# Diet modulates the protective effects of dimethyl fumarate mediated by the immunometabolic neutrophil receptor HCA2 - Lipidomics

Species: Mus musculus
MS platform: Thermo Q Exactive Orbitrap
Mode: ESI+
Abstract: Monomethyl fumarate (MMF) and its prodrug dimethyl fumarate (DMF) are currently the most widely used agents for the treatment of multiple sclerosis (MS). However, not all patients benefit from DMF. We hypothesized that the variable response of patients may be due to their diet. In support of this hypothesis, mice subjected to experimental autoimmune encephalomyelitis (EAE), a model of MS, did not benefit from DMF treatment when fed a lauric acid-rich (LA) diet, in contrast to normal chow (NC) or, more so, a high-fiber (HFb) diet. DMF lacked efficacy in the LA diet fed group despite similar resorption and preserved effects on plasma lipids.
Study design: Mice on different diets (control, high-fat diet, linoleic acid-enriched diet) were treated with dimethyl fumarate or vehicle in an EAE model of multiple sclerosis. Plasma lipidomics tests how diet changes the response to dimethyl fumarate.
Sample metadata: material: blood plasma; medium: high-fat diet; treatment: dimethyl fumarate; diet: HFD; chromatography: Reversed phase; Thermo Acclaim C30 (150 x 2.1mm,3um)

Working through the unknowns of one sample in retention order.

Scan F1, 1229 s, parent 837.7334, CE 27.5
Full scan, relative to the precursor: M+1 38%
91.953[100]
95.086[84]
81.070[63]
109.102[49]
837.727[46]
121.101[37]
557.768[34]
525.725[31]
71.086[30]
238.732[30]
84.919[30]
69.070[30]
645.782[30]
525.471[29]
Ion formula probably C55H97O5+. This ion alone may not settle the call.

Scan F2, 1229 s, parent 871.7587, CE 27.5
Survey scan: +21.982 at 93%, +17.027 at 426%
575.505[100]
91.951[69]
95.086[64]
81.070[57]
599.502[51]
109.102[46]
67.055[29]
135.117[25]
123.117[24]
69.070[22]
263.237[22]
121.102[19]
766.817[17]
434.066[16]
Ion formula probably C55H100NO6+.

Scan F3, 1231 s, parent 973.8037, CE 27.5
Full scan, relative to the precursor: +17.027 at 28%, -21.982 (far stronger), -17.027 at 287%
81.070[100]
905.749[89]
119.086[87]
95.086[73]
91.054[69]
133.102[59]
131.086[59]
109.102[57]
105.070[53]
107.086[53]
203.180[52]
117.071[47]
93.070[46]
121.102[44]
Ion formula C63H106NO6+; adduct and structure open. Class: Glycerolipids. What was isolated is the M+1 isotope of that ion.

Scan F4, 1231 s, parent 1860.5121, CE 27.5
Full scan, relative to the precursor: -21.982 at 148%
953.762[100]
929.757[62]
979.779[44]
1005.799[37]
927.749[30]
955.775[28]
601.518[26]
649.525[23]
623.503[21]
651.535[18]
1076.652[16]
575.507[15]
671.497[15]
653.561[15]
Ion formula probably C120H204NaO12+. This ion alone may not settle the call. Much of the strong signal is not assigned to this ion.

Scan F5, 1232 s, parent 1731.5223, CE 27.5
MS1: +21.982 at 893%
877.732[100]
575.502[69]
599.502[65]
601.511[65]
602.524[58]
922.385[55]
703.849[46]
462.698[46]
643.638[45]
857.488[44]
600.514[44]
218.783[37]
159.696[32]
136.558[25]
Ion formula probably C110H204NO12+. This ion alone may not settle the call. Much of the strong signal is not assigned to this ion.

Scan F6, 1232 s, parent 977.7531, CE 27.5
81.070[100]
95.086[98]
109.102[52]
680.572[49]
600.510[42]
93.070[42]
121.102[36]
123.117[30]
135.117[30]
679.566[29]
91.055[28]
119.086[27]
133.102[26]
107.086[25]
Ion formula probably C63H102NaO6+. The spectrum may be mixed.
Assigned peaks: 81.070: C6H9+; 91.055: C7H7+; 93.070: C7H9+; 95.086: C7H11+; 107.086: C8H11+; 109.102: C8H13+; 119.086: C9H11+; 121.102: C9H13+; 123.117: C9H15+; 133.102: C10H13+; 135.117: C10H15+

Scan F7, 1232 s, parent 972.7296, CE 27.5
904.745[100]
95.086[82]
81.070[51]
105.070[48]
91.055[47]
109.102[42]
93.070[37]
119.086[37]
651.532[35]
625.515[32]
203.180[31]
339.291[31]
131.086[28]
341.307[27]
Low-mass fragments fit 131.086 C10H11+, 119.086 C9H11+, 109.102 C8H13+, 105.070 C8H9+, 95.086 C7H11+, 93.070 C7H9+, 91.055 C7H7+, 81.070 C6H9+. The spectrum may be mixed.

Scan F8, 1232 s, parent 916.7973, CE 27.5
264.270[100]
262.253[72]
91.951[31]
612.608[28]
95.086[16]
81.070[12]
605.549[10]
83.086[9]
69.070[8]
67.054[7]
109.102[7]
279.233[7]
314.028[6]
Ion formula probably C57H106NO7+. The call may need more than this one scan. The spectrum may be mixed.
Assigned peaks: 67.054: C5H7+; 69.070: C5H9+; 81.070: C6H9+; 83.086: C6H11+; 95.086: C7H11+; 109.102: C8H13+; 262.253: C18H32N+; 264.270: C18H34N+; 279.233: C18H31O2+; 605.549: C39H73O4+; 612.608: C42H78NO+

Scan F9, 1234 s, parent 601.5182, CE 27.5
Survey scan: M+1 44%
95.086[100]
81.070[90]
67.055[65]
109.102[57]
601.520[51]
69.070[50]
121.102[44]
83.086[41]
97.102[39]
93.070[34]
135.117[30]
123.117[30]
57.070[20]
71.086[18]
Likely formula C39H70O5 ([M+H-H2O]+, ion C39H69O4+). Class: Glycerolipids.
Assigned peaks: 57.070: C4H9+; 67.055: C5H7+; 69.070: C5H9+; 71.086: C5H11+; 81.070: C6H9+; 83.086: C6H11+; 93.070: C7H9+; 95.086: C7H11+; 97.102: C7H13+; 109.102: C8H13+; 121.102: C9H13+; 123.117: C9H15+; 135.117: C10H15+; 601.520: precursor

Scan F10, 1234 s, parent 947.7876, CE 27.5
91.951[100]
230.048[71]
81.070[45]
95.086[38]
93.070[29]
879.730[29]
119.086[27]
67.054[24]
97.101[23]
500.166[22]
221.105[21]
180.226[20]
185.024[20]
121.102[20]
Ion formula probably C61H104NO6+. Class: Glycerolipids. What was isolated is the M+1 isotope of that ion. The spectrum may be mixed.

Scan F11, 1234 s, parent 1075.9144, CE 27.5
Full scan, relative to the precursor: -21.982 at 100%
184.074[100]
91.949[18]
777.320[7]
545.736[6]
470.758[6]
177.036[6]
Ion formula probably C65H124N2O7P+.
Assigned peaks: 184.074: C5H15NO4P+

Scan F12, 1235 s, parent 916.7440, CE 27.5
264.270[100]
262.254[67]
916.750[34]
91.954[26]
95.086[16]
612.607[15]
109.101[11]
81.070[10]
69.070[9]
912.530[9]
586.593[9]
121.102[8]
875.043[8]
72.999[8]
Low-mass fragments fit 121.102 C9H13+, 109.101 C8H13+, 95.086 C7H11+, 81.070 C6H9+, 69.070 C5H9+. The spectrum may be mixed.

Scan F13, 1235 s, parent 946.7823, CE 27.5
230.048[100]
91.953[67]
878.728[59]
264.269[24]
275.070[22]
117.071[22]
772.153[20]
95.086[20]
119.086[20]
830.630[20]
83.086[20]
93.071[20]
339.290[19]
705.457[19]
Precursor loses C5H8 to 878.728. Low-mass fragments fit 119.086 C9H11+, 117.071 C9H9+, 95.086 C7H11+, 93.071 C7H9+, 83.086 C6H11+. The spectrum may be mixed.

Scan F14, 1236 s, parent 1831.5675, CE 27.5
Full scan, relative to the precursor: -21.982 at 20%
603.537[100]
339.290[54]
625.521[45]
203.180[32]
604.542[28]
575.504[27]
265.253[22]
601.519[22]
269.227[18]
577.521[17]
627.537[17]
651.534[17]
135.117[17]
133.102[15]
Ion formula C118H208NO12+; adduct and structure open. This ion alone may not settle the call. Much of the strong signal is not assigned to this ion.

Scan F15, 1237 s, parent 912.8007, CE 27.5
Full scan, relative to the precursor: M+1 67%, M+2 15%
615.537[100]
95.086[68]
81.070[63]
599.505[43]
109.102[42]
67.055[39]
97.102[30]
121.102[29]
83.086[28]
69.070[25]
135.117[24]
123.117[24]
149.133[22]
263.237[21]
Ion formula probably C58H104NO6+.
